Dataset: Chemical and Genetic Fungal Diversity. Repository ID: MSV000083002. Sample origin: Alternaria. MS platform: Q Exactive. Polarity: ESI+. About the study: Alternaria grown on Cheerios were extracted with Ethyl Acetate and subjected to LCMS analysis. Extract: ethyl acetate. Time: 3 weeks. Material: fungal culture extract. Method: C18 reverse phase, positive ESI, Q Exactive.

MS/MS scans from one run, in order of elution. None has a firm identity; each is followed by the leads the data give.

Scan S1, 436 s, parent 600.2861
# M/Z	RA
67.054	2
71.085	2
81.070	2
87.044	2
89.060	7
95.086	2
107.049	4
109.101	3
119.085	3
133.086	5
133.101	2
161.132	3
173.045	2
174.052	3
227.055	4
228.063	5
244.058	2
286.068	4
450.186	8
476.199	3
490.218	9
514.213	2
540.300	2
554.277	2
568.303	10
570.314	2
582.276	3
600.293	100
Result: Precursor loses H2O to 582.276. Small ions: 161.132 C12H17+, 133.101 C10H13+, 133.086 C6H13O3+, 119.085 C9H11+, 109.101 C8H13+, 107.049 C7H7O+, 95.086 C7H11+, 89.060 C4H9O2+, 87.044 C4H7O2+, 81.070 C6H9+, 71.085 C5H11+, 67.054 C5H7+. Possible markers: 133.086 (polyethylene glycol unit), 89.060 (polyethylene glycol unit).

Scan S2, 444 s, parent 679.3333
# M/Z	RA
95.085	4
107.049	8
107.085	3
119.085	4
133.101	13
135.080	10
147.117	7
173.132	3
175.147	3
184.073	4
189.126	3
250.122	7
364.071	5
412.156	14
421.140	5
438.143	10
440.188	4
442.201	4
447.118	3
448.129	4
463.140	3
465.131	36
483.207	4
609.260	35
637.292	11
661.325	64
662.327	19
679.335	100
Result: Small ions: 147.117 C11H15+, 135.080 C9H11O+, 133.101 C10H13+, 119.085 C9H11+, 107.085 C8H11+, 107.049 C7H7O+, 95.085 C7H11+.

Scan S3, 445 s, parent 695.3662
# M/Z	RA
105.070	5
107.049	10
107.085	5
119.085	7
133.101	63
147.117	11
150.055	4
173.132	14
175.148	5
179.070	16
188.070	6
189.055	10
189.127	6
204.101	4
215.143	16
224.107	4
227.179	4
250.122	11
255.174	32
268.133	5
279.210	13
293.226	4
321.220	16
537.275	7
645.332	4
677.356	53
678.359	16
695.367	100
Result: Ranked ion formulas (unconfirmed): C40H52N2NaO7+ (95% of fragment height); C42H51N2O7+ (95% of fragment height). Precursor loses H2O to 677.356. Small ions: 173.132 C13H17+, 147.117 C11H15+, 133.101 C10H13+, 119.085 C9H11+, 107.085 C8H11+, 107.049 C7H7O+, 105.070 C8H9+.

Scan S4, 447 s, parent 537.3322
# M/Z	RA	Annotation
81.070	12	C6H9+
95.085	12	C7H11+
107.049	100	C7H7O+
107.085	19	C8H11+
109.101	28	C8H13+
119.086	14	C9H11+
121.101	15
123.117	11	C9H15+
133.101	17	C10H13+
135.117	31	C10H15+
137.132	12	C10H17+
147.117	26	C11H15+
149.132	25	C11H17+
159.117	12	C12H15+
161.132	12	C12H17+
173.132	15	C13H17+
185.132	12	C14H17+
187.148	11	C14H19+
201.163	9	C15H21+
215.106	14	C14H15O2+
255.137	8	C17H19O2+
257.226	31	C19H29+
281.226	15	C21H29+
307.264	11	C20H35O2+
325.274	10	C20H37O3+
351.232	14	C24H31O2+ (loss of C8H14N2O3)
484.285	10	C32H38NO3+ (loss of 2 H2O + NH3)
502.295	26	C32H40NO4+ (loss of H2O + NH3)
Result: Ion formula probably C32H45N2O5+. Another ion of the same compound would help confirm this. Confidence 0.64.

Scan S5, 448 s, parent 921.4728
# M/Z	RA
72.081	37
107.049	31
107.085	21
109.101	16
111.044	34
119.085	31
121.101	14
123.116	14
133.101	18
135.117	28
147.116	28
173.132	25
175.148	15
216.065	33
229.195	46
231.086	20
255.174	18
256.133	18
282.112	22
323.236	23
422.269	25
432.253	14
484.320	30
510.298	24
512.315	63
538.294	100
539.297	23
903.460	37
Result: Precursor loses H2O to 903.460. Small ions: 173.132 C13H17+, 147.116 C11H15+, 135.117 C10H15+, 133.101 C10H13+, 123.116 C9H15+, 119.085 C9H11+, 111.044 C6H7O2+, 109.101 C8H13+, 107.085 C8H11+, 107.049 C7H7O+, 72.081 C4H10N+.

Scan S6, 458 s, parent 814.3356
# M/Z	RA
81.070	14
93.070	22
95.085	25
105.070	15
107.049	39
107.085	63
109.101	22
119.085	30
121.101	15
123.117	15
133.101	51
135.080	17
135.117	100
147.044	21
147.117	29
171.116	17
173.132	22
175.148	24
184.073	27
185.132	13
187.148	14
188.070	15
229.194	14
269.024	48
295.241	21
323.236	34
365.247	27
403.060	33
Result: Small ions: 173.132 C13H17+, 171.116 C13H15+, 147.117 C11H15+, 135.117 C10H15+, 135.080 C9H11O+, 133.101 C10H13+, 123.117 C9H15+, 119.085 C9H11+, 109.101 C8H13+, 107.085 C8H11+, 107.049 C7H7O+, 105.070 C8H9+, 95.085 C7H11+, 93.070 C7H9+, 81.070 C6H9+.

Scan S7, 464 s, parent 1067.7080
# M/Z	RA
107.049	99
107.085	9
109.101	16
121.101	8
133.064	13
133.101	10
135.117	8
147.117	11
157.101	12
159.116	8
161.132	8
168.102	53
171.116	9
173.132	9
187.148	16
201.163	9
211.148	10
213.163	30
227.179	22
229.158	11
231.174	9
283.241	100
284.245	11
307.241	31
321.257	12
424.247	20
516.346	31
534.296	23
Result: Small ions: 173.132 C13H17+, 171.116 C13H15+, 161.132 C12H17+, 159.116 C12H15+, 157.101 C12H13+, 147.117 C11H15+, 135.117 C10H15+, 133.101 C10H13+, 109.101 C8H13+, 107.085 C8H11+, 107.049 C7H7O+.

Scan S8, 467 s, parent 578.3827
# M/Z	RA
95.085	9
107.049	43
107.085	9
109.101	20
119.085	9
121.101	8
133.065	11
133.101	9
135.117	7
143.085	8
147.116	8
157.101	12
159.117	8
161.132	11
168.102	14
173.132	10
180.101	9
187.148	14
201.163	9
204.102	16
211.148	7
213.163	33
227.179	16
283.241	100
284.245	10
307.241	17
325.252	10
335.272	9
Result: Ranked ion formulas (unconfirmed): C36H52NO5+ (96% of fragment height). Under C36H52NO5+: assigned ions: 335.272 C25H35+, 325.252 C23H33O+, 307.241 C23H31+, 283.241 C21H31+, 227.179 C17H23+, 213.163 C16H21+, 211.148 C16H19+, 204.102 C12H14NO2+, 201.163 C15H21+, 187.148 C14H19+, 180.101 C10H14NO2+, 173.132 C13H17+, 168.102 C9H14NO2+, 161.132 C12H17+, 159.117 C12H15+, 157.101 C12H13+, 147.116 C11H15+, 143.085 C11H11+, 135.117 C10H15+, 133.101 C10H13+, 133.065 C9H9O+, 119.085 C9H11+, 109.101 C8H13+, 107.085 C8H11+, 107.049 C7H7O+, 95.085 C7H11+.

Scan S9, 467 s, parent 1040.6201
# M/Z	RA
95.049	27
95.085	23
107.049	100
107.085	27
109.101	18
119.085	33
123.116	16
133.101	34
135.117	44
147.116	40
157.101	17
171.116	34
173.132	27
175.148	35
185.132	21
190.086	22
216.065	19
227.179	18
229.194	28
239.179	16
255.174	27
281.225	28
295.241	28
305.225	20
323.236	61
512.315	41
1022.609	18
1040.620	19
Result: Precursor loses H2O to 1022.609. Small ions: 173.132 C13H17+, 171.116 C13H15+, 157.101 C12H13+, 147.116 C11H15+, 135.117 C10H15+, 133.101 C10H13+, 123.116 C9H15+, 119.085 C9H11+, 109.101 C8H13+, 107.085 C8H11+, 107.049 C7H7O+, 95.085 C7H11+, 95.049 C6H7O+.

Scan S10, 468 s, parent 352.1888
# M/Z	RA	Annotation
69.033	7	C4H5O+
69.070	17	C5H9+
81.070	8	C6H9+
95.085	9	C7H11+
109.101	11	C8H13+
119.085	15	C9H11+
121.101	7
123.117	8	C9H15+
126.018	19	C5H4NO3+
147.116	40	C11H15+
157.101	14	C12H13+ (loss of C10H13NO3)
171.116	23	C13H15+ (loss of C9H11NO3)
173.132	12	C13H17+ (loss of C9H9NO3)
199.075	14	C13H11O2+ (loss of C9H15NO)
204.065	36	C11H10NO3+ (loss of C11H16)
211.148	8	C16H19+ (loss of C6H7NO3)
213.163	26	C16H21+ (loss of C6H5NO3)
225.163	7	C17H21+ (loss of C5H5NO3)
227.179	27	C17H23+ (loss of C5H3NO3)
228.186	11
230.081	7	C13H12NO3+ (loss of C9H14)
242.081	20	C14H12NO3+ (loss of C8H14)
253.158	11	C18H21O+ (loss of C4H5NO2)
263.179	14	C20H23+ (loss of C2H3NO3)
296.127	8	C18H18NO3+ (loss of C4H8)
307.168	14	C21H23O2+ (loss of CH3NO)
334.179	25	C22H24NO2+ (loss of H2O)
352.190	100	C22H26NO3+ (precursor)
Result: Ion formula probably C22H26NO3+. Confidence 0.81.

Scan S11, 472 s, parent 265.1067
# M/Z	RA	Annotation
81.070	3
83.049	16	C5H7O+ (loss of C9H10O4)
95.085	3
97.028	3	C5H5O2+ (loss of C9H12O3)
131.085	3
135.044	7	C8H7O2+ (loss of C6H10O3)
139.039	63	C7H7O3+ (loss of C7H10O2)
139.075	6	C8H11O2+ (loss of C6H6O3)
140.042	3
143.085	2
159.080	5	C11H11O+ (loss of C3H6O4)
163.111	2
167.070	6	C9H11O3+ (loss of C5H6O2)
168.078	83	C9H12O3+•
169.081	4
171.080	3
175.111	2
177.091	5	C11H13O2+ (loss of C3H4O3)
187.076	3
188.083	5
191.106	7	C12H15O2+ (loss of C2H2O3)
203.106	83	C13H15O2+ (loss of CH2O3)
204.110	6
219.101	7	C13H15O3+ (loss of CH2O2)
232.124	5
247.096	24	C14H15O4+ (loss of H2O)
247.148	12
265.107	100	C14H17O5+ (precursor)
Result: [M+H]+ of C14H16O5; a weak lead is COc1cc(C(C)C2OC(=O)C=C2C)oc(=O)c1C or something close to it. Confidence 0.51.
Structure candidates for C14H16O5 [M+H]+, most likely first: COc1cc(C(C)C2OC(=O)C=C2C)oc(=O)c1C 31% | other 69%

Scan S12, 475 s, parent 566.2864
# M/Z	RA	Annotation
81.070	1	C6H9+
93.070	1	C7H9+
95.085	1	C7H11+
105.069	1	C8H9+
107.049	4	C7H7O+
107.085	1	C8H11+
109.101	2	C8H13+
119.085	1	C9H11+
121.101	1
133.101	2	C10H13+
135.117	1	C10H15+
147.117	1	C11H15+
156.138	1	C9H18NO+
170.154	9	C10H20NO+
173.132	1	C13H17+
174.052	1	C8H9NNaO2+
175.147	1	C13H19+
184.170	2	C11H22NO+
199.148	1	C15H19+
201.164	2	C15H21+
287.088	1	C14H16NaO5+
330.109	1	C19H17NNaO3+
446.192	1	C25H29NNaO5+ (loss of C9H12)
526.288	1
538.295	1
548.276	6	C34H39NNaO4+ (loss of H2O)
549.269	2
566.285	100	C34H41NNaO5+ (precursor)
Result: C34H41NNaO5+; most likely C34H41NO5 as [M+Na]+. No structure assigned. Another ion of the same compound would help confirm this. Confidence 0.78.

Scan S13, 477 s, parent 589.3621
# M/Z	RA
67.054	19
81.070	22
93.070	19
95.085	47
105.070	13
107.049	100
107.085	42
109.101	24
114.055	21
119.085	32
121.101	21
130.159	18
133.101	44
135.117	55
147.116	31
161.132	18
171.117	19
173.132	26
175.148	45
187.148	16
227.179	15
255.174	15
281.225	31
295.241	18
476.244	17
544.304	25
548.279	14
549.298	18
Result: Ranked ion formulas (unconfirmed): C36H49N2O5+ (91% of fragment height). Precursor loses C2H7N to 544.304. Small ions: 173.132 C13H17+, 171.117 C13H15+, 161.132 C12H17+, 147.116 C11H15+, 135.117 C10H15+, 133.101 C10H13+, 130.159 C8H20N+, 119.085 C9H11+, 114.055 C5H8NO2+, 109.101 C8H13+, 107.085 C8H11+, 107.049 C7H7O+, 105.070 C8H9+, 95.085 C7H11+, 93.070 C7H9+, 81.070 C6H9+, 67.054 C5H7+.

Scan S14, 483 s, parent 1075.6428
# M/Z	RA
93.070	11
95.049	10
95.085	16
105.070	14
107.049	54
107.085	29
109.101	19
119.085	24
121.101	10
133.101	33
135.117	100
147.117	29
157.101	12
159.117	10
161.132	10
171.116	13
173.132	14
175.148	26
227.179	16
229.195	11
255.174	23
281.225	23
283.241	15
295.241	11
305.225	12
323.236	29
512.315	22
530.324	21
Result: Small ions: 173.132 C13H17+, 171.116 C13H15+, 161.132 C12H17+, 159.117 C12H15+, 157.101 C12H13+, 147.117 C11H15+, 135.117 C10H15+, 133.101 C10H13+, 119.085 C9H11+, 109.101 C8H13+, 107.085 C8H11+, 107.049 C7H7O+, 105.070 C8H9+, 95.085 C7H11+, 95.049 C6H7O+, 93.070 C7H9+.

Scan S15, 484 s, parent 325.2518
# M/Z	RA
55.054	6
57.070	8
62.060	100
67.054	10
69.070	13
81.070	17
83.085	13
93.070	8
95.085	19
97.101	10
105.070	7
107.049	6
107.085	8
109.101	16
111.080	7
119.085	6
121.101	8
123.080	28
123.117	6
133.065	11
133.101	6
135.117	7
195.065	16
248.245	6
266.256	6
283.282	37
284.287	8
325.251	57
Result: Ion formula probably C23H33O+. The call may need more than this one scan.

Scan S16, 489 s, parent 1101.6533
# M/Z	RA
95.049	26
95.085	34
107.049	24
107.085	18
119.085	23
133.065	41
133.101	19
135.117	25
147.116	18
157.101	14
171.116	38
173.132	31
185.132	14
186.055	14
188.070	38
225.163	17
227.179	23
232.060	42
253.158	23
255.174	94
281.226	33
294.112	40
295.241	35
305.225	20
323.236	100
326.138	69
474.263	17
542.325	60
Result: Small ions: 173.132 C13H17+, 171.116 C13H15+, 157.101 C12H13+, 147.116 C11H15+, 135.117 C10H15+, 133.101 C10H13+, 119.085 C9H11+, 107.085 C8H11+, 107.049 C7H7O+, 95.085 C7H11+, 95.049 C6H7O+.

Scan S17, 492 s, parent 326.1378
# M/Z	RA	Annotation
62.060	28	C2H8NO+
69.070	3
81.070	3
95.085	4	C7H11+
107.049	3
109.101	3
119.085	3
123.080	7	C8H11O+
133.064	8	C9H9O+ (loss of C10H11NO3)
134.068	7
135.070	3
139.075	14	C8H11O2+ (loss of C11H9NO2)
149.059	42	C9H9O2+ (loss of C10H11NO2)
171.117	4
172.120	5
173.122	3
178.086	3
193.086	4	C11H13O3+ (loss of C8H7NO)
195.065	5	C10H11O4+ (loss of C9H9N)
204.065	94	C11H10NO3+ (loss of C8H10O)
205.070	7
219.089	100	C12H13NO3+•
220.096	77	C12H14NO3+ (loss of C7H6O)
221.100	5
294.112	42	C18H16NO3+ (loss of CH4O)
295.115	5
299.127	3
326.138	53	C19H20NO4+ (precursor)
Result: Ion formula probably C19H20NO4+. Confidence 0.78.

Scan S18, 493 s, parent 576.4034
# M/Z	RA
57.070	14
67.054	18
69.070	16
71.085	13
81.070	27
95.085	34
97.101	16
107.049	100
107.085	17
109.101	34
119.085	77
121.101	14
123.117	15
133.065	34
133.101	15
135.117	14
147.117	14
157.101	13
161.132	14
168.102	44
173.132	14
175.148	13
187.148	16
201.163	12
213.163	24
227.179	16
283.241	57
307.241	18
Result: Ranked ion formulas (unconfirmed): C37H54NO4+ (100% of fragment height). Under C37H54NO4+: assigned ions: 307.241 C23H31+, 283.241 C21H31+, 227.179 C17H23+, 213.163 C16H21+, 201.163 C15H21+, 187.148 C14H19+, 175.148 C13H19+, 173.132 C13H17+, 168.102 C9H14NO2+, 161.132 C12H17+, 157.101 C12H13+, 147.117 C11H15+, 135.117 C10H15+, 133.101 C10H13+, 133.065 C9H9O+, 123.117 C9H15+, 119.085 C9H11+, 109.101 C8H13+, 107.085 C8H11+, 107.049 C7H7O+, 97.101 C7H13+, 95.085 C7H11+, 81.070 C6H9+, 71.085 C5H11+, 69.070 C5H9+, 67.054 C5H7+, 57.070 C4H9+.

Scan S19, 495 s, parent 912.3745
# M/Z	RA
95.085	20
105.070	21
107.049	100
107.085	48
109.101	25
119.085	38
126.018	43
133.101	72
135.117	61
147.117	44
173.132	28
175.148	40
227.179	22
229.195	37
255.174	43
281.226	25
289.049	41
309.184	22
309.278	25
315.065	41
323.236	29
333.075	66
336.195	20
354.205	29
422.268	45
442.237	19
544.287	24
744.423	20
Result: Small ions: 173.132 C13H17+, 147.117 C11H15+, 135.117 C10H15+, 133.101 C10H13+, 126.018 C5H4NO3+, 119.085 C9H11+, 109.101 C8H13+, 107.085 C8H11+, 107.049 C7H7O+, 105.070 C8H9+, 95.085 C7H11+.
